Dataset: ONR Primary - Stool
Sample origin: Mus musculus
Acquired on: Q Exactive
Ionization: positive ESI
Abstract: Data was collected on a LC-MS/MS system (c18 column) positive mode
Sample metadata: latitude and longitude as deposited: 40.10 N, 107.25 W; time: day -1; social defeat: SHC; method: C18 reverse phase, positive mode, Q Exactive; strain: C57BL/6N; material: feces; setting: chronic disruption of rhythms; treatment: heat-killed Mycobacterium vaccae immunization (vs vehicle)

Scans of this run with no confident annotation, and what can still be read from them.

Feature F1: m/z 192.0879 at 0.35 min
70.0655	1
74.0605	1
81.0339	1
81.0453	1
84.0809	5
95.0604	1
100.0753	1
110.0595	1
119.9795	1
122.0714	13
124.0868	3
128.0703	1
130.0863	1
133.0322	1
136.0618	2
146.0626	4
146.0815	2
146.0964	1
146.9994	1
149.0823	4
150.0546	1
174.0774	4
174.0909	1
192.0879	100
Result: Ion C8H10N5O+, likely [M+H]+ of C8H9N5O; structure open. Class: Pteridines and derivatives. (p = 0.87).
Peak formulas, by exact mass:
- 192.0879: C8H10N5O+ (precursor)
- 174.0774: C8H8N5+
- 149.0823: C7H9N4+
- 136.0618: C5H6N5+
- 124.0868: C6H10N3+
- 122.0714: C6H8N3+
- 110.0595: C6H8NO+
- 95.0604: C5H7N2+
- 81.0453: C4H5N2+
- 81.0339: C5H5O+
- 70.0655: C4H8N+
Structure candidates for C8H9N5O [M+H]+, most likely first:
- 0.46 2-amino-6,7-dimethyl-4-hydroxypteridine, Cc1nc2nc(N)[nH]c(=O)c2nc1C
- 0.54 other

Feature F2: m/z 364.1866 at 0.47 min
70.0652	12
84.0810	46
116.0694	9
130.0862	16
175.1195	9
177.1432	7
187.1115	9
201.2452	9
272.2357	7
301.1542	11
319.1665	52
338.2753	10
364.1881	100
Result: Ranked ion formulas (unconfirmed): C18H26N3O5+ 0.32. Neutral losses: CH3NO to 319.1665. Small ions: 130.0862 C6H12NO2+, 84.0810 C5H10N+, 70.0652 C4H8N+. Commonly read as 84.0810 (lysine or pipecolate immonium), 70.0652 (proline immonium), though other structures fit.

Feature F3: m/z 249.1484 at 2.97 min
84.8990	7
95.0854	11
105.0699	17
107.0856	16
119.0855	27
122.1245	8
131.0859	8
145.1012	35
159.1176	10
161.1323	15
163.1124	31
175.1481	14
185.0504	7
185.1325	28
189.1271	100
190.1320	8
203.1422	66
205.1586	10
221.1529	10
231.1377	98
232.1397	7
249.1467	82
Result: Neutral losses: H2O to 231.1377, CH2O2 to 203.1422, C2H4O2 to 189.1271, CH2O2 + H2O to 185.1325. Small ions: 163.1124 C11H15O+, 161.1323 C12H17+, 159.1176 C12H15+, 145.1012 C11H13+, 131.0859 C10H11+, 119.0855 C9H11+, 107.0856 C8H11+, 105.0699 C8H9+, 95.0854 C7H11+.

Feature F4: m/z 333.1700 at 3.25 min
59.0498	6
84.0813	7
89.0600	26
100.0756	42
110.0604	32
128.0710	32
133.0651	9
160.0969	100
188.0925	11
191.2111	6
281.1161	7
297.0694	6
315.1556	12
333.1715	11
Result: Small ions: 160.0969 C7H14NO3+, 128.0710 C6H10NO2+, 110.0604 C6H8NO+, 100.0756 C5H10NO+, 89.0600 C4H9O2+, 84.0813 C5H10N+, 59.0498 C3H7O+. Commonly read as 89.0600 (polyethylene glycol unit), though other structures fit.
